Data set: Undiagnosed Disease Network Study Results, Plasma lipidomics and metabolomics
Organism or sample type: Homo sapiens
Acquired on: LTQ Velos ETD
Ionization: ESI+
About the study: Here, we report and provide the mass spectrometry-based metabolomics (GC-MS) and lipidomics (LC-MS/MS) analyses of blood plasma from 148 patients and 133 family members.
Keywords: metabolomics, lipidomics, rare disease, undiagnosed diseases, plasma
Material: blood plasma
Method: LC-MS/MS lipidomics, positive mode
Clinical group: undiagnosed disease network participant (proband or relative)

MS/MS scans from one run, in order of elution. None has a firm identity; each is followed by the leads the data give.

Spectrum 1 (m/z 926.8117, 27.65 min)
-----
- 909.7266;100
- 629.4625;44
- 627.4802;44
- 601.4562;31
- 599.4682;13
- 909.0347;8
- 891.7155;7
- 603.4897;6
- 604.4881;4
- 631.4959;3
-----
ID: Composition C59H108NO6+; not identified further. A better scan would help confirm this. Much of the strong signal is not assigned to this ion.

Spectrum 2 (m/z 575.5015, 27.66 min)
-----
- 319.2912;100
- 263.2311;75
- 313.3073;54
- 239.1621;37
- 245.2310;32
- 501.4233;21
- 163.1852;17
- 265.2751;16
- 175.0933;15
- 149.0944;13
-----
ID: Best ion formula, uncertain: C37H67O4+. Much of the strong signal is not assigned to this ion.

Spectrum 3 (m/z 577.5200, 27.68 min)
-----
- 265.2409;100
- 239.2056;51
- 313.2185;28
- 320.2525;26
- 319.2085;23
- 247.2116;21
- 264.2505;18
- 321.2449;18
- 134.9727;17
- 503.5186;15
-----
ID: Composition C37H69O4+; not identified further. A better scan would help confirm this. Much of the strong signal is not assigned to this ion.

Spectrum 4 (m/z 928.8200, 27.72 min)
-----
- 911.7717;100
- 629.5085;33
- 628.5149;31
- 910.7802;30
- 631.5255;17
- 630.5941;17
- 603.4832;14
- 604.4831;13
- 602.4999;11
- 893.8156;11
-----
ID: Best ion formula, uncertain: C59H108NO6+. What was isolated is the M+2 isotope of that ion.

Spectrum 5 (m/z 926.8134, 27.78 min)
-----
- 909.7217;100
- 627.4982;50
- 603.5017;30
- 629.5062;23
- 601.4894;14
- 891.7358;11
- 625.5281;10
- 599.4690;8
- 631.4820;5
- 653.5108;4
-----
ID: Composition C59H108NO6+; not identified further. A better scan would help confirm this. Much of the strong signal is not assigned to this ion.

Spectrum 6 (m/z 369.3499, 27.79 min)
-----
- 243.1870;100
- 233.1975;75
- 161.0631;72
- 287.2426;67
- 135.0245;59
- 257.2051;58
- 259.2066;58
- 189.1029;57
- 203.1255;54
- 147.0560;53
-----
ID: Composition C27H45+; not identified further. A better scan would help confirm this. Much of the strong signal is not assigned to this ion.

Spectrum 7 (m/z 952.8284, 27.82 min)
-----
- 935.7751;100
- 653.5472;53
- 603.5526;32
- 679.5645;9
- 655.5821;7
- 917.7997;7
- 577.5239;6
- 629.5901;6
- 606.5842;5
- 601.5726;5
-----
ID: Composition C61H110NO6+; not identified further. A better scan would help confirm this. Much of the strong signal is not assigned to this ion.

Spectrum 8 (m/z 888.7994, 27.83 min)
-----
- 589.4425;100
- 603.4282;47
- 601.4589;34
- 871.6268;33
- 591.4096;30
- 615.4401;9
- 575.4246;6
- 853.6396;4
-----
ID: Composition C56H106NO6+; not identified further. A better scan would help confirm this. Much of the strong signal is not assigned to this ion.

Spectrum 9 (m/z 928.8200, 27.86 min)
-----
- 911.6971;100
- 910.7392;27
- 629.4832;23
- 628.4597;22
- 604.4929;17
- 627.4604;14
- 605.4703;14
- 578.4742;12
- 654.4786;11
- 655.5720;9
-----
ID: Best ion formula, uncertain: C59H108NO6+. What was isolated is the M+2 isotope of that ion.

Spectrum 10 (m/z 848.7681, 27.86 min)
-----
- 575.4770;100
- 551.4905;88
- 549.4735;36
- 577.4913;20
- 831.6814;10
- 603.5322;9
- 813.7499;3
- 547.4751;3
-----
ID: Composition C53H102NO6+; not identified further. A better scan would help confirm this. Much of the strong signal is not assigned to this ion.

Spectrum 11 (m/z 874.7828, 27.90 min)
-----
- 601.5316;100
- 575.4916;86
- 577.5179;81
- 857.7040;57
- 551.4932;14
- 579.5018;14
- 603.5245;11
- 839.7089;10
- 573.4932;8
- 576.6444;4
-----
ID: Composition C55H104NO6+; not identified further.

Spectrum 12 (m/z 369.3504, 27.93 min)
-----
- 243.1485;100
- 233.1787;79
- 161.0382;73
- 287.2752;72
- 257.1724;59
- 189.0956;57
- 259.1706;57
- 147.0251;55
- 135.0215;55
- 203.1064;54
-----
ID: Best ion formula, uncertain: C27H45+. A better scan would help confirm this. Much of the strong signal is not assigned to this ion.

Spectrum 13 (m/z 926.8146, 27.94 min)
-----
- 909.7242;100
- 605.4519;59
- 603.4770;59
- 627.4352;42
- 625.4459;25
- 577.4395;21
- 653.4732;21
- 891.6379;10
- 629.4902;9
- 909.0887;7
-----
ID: Best ion formula, uncertain: C59H108NO6+. Much of the strong signal is not assigned to this ion.

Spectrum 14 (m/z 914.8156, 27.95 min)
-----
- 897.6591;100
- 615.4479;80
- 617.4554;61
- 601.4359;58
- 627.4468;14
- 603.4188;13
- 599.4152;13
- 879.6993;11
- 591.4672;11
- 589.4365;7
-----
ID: Best ion formula, uncertain: C58H108NO6+. Much of the strong signal is not assigned to this ion.

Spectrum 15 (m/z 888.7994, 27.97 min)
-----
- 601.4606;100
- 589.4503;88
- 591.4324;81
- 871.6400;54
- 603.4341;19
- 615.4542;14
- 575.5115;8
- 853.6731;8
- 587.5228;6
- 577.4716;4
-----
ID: Composition C56H106NO6+; not identified further. A better scan would help confirm this. Much of the strong signal is not assigned to this ion.

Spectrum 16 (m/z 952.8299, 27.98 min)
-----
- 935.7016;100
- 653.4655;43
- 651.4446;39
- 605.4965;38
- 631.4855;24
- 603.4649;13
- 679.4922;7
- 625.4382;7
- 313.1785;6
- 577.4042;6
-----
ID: Best ion formula, uncertain: C61H110NO6+. Much of the strong signal is not assigned to this ion.

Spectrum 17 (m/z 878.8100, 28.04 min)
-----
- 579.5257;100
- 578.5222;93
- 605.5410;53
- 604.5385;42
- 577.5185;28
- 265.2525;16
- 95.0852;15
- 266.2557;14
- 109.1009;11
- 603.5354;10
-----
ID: Best ion formula, uncertain: C55H106NO6+. What was isolated is the M+2 isotope of that ion.

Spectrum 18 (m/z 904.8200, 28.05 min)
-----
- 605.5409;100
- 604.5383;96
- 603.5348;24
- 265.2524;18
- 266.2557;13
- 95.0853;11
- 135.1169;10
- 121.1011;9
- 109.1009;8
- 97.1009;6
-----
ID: Best ion formula, uncertain: C57H108NO6+. What was isolated is the M+2 isotope of that ion.

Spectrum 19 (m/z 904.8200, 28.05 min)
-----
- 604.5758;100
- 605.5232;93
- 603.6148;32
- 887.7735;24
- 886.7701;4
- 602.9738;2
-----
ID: Best ion formula, uncertain: C57H108NO6+. What was isolated is the M+2 isotope of that ion.

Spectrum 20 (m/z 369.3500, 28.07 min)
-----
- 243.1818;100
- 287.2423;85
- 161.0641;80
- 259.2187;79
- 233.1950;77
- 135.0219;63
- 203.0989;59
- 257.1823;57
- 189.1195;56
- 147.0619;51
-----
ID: Best ion formula, uncertain: C27H45+. A better scan would help confirm this. Much of the strong signal is not assigned to this ion.

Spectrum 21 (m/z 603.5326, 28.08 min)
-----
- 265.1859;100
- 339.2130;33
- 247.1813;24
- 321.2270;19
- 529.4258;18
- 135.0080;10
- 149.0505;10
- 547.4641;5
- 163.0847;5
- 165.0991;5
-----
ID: Best ion formula, uncertain: C39H71O4+. A better scan would help confirm this. Much of the strong signal is not assigned to this ion.

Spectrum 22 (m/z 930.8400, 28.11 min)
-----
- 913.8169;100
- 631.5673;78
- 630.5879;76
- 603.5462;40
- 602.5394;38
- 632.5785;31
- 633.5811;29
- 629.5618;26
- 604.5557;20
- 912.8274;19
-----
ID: Losses from the precursor: NH3 to 913.8169. Best ion formula, uncertain: C59H110NO6+. What was isolated is the M+2 isotope of that ion.

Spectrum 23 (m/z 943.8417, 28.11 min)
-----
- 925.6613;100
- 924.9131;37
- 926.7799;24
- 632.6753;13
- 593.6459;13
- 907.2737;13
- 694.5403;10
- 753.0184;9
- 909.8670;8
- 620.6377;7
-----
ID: Best ion formula, uncertain: C59H111N2O6+. This ion alone may not settle the call. Much of the strong signal is not assigned to this ion.

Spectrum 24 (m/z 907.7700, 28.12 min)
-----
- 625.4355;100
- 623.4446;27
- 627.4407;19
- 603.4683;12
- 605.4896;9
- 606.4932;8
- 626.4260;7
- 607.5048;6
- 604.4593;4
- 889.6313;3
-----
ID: Composition C57H104NaO6+; not identified further. A better scan would help confirm this. Much of the strong signal is not assigned to this ion.

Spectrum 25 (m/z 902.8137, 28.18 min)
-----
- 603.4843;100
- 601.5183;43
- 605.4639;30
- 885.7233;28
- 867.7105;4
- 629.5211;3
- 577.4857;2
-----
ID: Composition C57H108NO6+; not identified further. A better scan would help confirm this. Confidence 0.92.

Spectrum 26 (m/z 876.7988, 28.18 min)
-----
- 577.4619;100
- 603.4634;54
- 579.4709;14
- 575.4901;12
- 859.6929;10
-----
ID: Best ion formula, uncertain: C55H106NO6+. A better scan would help confirm this. Much of the strong signal is not assigned to this ion.

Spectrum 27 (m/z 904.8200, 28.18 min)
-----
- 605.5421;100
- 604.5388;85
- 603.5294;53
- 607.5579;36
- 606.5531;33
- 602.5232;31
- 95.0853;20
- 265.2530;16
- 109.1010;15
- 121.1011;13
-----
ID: Composition C57H108NO6+; not identified further. What was isolated is the M+2 isotope of that ion.

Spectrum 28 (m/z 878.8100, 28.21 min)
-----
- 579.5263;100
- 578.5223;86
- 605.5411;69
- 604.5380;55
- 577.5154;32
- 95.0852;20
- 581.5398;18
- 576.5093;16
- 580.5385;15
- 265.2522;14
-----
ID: Best ion formula, uncertain: C55H106NO6+. What was isolated is the M+2 isotope of that ion.

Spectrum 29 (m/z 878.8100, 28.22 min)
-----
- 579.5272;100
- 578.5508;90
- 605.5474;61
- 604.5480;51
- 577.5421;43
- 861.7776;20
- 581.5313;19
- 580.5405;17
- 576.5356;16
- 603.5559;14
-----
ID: Best ion formula, uncertain: C55H106NO6+. What was isolated is the M+2 isotope of that ion. Confidence 0.54.

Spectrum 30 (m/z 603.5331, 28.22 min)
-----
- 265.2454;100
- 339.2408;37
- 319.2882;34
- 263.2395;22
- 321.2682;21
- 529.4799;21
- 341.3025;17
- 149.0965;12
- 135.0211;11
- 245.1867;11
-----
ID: Best ion formula, uncertain: C39H71O4+. Much of the strong signal is not assigned to this ion.

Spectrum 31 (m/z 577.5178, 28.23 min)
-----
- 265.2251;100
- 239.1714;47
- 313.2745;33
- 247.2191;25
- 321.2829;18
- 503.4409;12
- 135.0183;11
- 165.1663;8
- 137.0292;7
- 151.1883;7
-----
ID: Best ion formula, uncertain: C37H69O4+. Much of the strong signal is not assigned to this ion.

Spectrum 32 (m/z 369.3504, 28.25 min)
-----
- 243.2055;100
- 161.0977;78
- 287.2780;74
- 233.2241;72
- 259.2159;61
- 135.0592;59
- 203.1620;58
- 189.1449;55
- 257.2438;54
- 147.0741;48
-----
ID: Best ion formula, uncertain: C27H45+. A better scan would help confirm this. Much of the strong signal is not assigned to this ion.

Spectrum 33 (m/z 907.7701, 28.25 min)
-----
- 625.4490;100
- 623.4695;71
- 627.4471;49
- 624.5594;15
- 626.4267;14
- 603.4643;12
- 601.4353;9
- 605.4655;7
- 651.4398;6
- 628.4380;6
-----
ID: Composition C57H104NaO6+; not identified further. A better scan would help confirm this.

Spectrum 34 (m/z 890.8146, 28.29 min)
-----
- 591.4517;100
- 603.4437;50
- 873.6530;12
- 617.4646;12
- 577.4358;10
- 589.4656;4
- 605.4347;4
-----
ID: Composition C56H108NO6+; not identified further. A better scan would help confirm this. Much of the strong signal is not assigned to this ion.
